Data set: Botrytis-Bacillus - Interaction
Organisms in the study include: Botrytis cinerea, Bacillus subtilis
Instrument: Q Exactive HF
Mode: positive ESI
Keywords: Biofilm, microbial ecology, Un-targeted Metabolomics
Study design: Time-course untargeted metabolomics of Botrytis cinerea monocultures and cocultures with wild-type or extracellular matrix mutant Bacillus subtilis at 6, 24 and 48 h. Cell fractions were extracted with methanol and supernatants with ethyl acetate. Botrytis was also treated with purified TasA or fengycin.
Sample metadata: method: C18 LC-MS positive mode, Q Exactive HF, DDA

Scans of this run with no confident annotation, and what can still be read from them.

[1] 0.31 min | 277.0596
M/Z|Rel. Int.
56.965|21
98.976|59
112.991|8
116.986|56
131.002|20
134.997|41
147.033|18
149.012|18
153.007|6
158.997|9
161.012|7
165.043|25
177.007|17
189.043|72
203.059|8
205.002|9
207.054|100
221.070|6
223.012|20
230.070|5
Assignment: Probably not a sample metabolite as such: calcium adduct ion, CaC9H17O7+.

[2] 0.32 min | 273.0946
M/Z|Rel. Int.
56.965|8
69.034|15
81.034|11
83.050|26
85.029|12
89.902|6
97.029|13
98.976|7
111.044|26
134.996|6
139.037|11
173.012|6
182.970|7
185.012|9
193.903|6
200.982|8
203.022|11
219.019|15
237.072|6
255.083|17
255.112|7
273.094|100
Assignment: Ion formula probably C10H18NaO7+.
Assigned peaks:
- 69.034 C4H5O+
- 81.034 C5H5O+
- 83.050 C5H7O+
- 85.029 C4H5O2+
- 97.029 C5H5O2+
- 111.044 C6H7O2+
- 139.037 C5H8NaO3+
- 255.083 C10H16NaO6+
- 273.094 precursor

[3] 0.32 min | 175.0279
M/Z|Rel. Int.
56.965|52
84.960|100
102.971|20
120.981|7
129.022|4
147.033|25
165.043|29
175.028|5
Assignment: Probably not a sample metabolite as such: calcium adduct ion, CaC5H11O4+.

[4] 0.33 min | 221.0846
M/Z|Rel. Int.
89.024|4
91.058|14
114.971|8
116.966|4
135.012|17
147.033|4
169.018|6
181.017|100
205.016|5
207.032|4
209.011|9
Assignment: Ion formula probably C8H14NO6+. The selected precursor is its M+1 isotope peak.

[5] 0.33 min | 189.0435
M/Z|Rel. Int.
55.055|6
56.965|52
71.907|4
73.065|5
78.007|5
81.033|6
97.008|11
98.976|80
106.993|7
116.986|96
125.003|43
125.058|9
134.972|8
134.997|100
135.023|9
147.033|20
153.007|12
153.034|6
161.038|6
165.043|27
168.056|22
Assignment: Probably not a sample metabolite as such: calcium adduct ion, CaC6H13O4+.

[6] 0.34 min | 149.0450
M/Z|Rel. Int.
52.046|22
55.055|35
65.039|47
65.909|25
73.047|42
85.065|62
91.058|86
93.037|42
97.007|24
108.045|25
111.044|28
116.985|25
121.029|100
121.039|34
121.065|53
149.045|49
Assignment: By mass alone: 111.044 C6H7O2+.

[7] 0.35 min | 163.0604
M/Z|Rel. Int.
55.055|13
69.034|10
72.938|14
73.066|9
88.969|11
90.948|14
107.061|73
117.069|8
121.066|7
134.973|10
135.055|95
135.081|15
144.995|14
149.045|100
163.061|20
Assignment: Reads as siloxane background ion. A better scan would help confirm this.

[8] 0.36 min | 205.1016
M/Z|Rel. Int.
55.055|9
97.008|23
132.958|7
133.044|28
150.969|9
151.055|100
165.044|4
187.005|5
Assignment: By mass alone: 55.055 C4H7+. Candidate ion formulas, none certain: C16H13+ (29% of fragment height).

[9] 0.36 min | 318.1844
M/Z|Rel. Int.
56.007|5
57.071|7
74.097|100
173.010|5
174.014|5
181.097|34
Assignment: Candidate ion formulas, none certain: C14H28N3O3S+ (82% of fragment height). If right, neutral C14H27N3O3S, [M+H]+. If C14H28N3O3S+: assigned ions: 181.097 C9H13N2O2+, 74.097 C4H12N+, 57.071 C4H9+.

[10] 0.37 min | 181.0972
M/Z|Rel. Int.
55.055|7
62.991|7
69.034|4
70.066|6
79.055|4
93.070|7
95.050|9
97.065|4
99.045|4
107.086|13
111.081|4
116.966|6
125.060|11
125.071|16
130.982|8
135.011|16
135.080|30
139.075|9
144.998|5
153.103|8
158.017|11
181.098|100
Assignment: Composition C9H13N2O2+; not identified further.
Assigned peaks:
- 55.055 C4H7+
- 69.034 C4H5O+
- 70.066 C4H8N+
- 79.055 C6H7+
- 93.070 C7H9+
- 95.050 C6H7O+
- 97.065 C6H9O+
- 99.045 C5H7O2+
- 107.086 C8H11+
- 111.081 C7H11O+
- 125.060 C7H9O2+
- 125.071 C6H9N2O+
- 139.075 C8H11O2+
- 153.103 C8H13N2O+
- 181.098 precursor

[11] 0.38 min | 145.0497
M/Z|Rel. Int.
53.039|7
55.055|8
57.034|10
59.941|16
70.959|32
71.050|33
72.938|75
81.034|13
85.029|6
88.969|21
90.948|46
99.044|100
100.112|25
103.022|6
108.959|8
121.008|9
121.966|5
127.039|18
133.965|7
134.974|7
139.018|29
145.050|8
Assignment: Composition C6H9O4+; not identified further. May be an in-source fragment. Some main peaks are unassigned, so the spectrum may be mixed.

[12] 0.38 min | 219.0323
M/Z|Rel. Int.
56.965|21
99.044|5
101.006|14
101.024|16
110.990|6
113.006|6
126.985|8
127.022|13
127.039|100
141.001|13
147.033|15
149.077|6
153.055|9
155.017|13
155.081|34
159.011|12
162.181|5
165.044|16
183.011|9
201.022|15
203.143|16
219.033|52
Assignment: Ion formula probably C8H11O5S+.
Assigned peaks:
- 99.044 C5H7O2+
- 101.006 C4H5OS+
- 101.024 C4H5O3+
- 110.990 C5H3OS+
- 113.006 C5H5OS+
- 126.985 C5H3O2S+
- 127.022 C6H7OS+
- 127.039 C6H7O3+
- 141.001 C6H5O2S+
- 153.055 C8H9O3+
- 155.017 C7H7O2S+
- 159.011 C6H7O3S+
- 183.011 C8H7O3S+
- 201.022 C8H9O4S+
- 219.033 precursor

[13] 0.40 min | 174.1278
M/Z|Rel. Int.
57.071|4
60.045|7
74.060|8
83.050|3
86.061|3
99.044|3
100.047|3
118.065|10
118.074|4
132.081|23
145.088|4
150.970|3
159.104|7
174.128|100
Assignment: Ion C12H16N+, likely [M+H]+ of C12H15N; structure open.
Ranked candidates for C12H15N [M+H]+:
- 0.33 2,2,4-Trimethyl-1,2-dihydroquinoline, CC1=CC(C)(C)Nc2ccccc21
- 0.67 none of these
Assigned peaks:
- 57.071 C4H9+
- 118.065 C8H8N+
- 132.081 C9H10N+
- 145.088 C10H11N+•
- 159.104 C11H13N+•
- 174.128 precursor

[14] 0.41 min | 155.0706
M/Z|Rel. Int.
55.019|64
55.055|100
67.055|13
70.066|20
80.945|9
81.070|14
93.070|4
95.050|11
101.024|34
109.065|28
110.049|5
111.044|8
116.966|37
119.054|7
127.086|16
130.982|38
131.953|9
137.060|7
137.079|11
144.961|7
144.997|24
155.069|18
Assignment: Precursor loses CH2O2 to 109.065, C2H4O2 to 95.050, C2H2O3 to 81.070. By mass alone: 111.044 C6H7O2+, 109.065 C7H9O+, 101.024 C4H5O3+, 95.050 C6H7O+, 81.070 C6H9+, 55.055 C4H7+, 55.019 C3H3O+.

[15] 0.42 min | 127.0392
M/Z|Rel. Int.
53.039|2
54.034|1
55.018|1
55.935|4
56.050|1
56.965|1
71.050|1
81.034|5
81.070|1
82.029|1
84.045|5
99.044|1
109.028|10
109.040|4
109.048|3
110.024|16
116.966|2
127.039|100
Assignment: Composition C6H7O3+; not identified further.
